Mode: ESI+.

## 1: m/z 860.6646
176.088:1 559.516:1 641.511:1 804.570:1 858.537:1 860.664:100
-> Ion formula probably C49H91NNaO9+. Another ion of the same compound would help confirm this. Observed at 522 s.

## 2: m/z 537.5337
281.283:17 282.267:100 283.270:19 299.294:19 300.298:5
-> Formula candidates: C34H69N2O2+ 0.11. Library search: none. Observed at 525 s.

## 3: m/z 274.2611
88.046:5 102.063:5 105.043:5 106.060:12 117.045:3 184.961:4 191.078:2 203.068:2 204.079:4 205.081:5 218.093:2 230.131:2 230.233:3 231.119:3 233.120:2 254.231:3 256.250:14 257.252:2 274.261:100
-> Losses from the precursor: H2O to 256.250. No formula scored well. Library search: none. Observed at 527 s.

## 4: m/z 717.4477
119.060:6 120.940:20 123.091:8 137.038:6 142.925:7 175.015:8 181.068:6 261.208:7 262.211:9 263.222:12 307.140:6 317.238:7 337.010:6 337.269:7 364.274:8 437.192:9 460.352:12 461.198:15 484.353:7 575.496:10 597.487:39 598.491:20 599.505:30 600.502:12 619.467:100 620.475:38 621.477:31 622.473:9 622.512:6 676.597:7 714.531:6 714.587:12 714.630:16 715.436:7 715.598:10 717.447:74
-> C39H67NaO8P+; most likely C39H67O8P as [M+Na]+. No structure assigned. Class: Glycerophospholipids. (p = 0.84). Observed at 533 s.
Peak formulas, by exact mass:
m/z 717.447 C39H67NaO8P+ precursor
m/z 620.475 C39H65NaO4+•
m/z 619.467 C39H64NaO4+ (H3PO4 lost)
m/z 598.491 C37H67NaO4+•
m/z 597.487 C37H66NaO4+
m/z 263.222 C14H31O4+

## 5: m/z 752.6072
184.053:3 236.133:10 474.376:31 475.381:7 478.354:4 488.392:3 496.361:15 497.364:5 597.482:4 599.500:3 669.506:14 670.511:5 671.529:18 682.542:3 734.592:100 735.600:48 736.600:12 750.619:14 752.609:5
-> Ion formula probably C44H82NO8+. The call may need more than this one scan. (p = 0.54). Observed at 550 s.
Peak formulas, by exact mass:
m/z 752.609 C44H82NO8+ precursor
m/z 735.600 C44H81NO7+•
m/z 734.592 C44H80NO7+ (H2O lost)
m/z 496.361 C28H50NO6+

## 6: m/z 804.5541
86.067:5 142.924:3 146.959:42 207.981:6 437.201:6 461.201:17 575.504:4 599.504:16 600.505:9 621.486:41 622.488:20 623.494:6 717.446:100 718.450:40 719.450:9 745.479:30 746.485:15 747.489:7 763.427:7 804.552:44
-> A weak lead: PC 36:4, C44H80NO8P, [M+Na]+. (p = 0.67). Observed at 553 s.
Peak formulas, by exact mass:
m/z 804.552 C44H80NNaO8P+ precursor
m/z 745.479 C41H71NaO8P+ (C3H9N lost)
m/z 717.446 C39H67NaO8P+ (C5H13N lost)
m/z 599.504 C39H67O4+

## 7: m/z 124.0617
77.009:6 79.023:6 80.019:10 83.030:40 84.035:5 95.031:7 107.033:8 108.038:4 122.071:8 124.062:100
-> Low-mass fragments fit 107.033 C3H7O4+. No formula scored well. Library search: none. Observed at 555 s.

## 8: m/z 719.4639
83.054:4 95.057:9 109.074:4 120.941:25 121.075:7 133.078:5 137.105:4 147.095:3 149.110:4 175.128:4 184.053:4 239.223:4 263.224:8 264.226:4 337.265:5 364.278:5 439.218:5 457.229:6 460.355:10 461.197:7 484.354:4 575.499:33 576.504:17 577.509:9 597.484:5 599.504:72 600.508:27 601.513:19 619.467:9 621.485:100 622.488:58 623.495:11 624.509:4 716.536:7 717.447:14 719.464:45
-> Ion formula probably C39H69NaO8P+. (p = 0.51). Observed at 558 s.
Peak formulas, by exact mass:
m/z 719.464 C39H69NaO8P+ precursor
m/z 621.485 C39H66NaO4+ (H3PO4 lost)
m/z 599.504 C37H68NaO4+
m/z 597.484 C37H66NaO4+
m/z 460.355 C29H48O4+•

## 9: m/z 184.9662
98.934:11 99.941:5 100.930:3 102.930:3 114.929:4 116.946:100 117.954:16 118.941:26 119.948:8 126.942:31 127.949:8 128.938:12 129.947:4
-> Reads as inorganic or metal-containing ion. (p = 0.80). Observed at 563 s.

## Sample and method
Organism or sample type: Cortinarius athabascus
MS platform: impact HD
Sample: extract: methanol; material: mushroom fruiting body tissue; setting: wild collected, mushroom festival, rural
Data set: Mount Pisgah Mushrooms 2019 Samples
Accession: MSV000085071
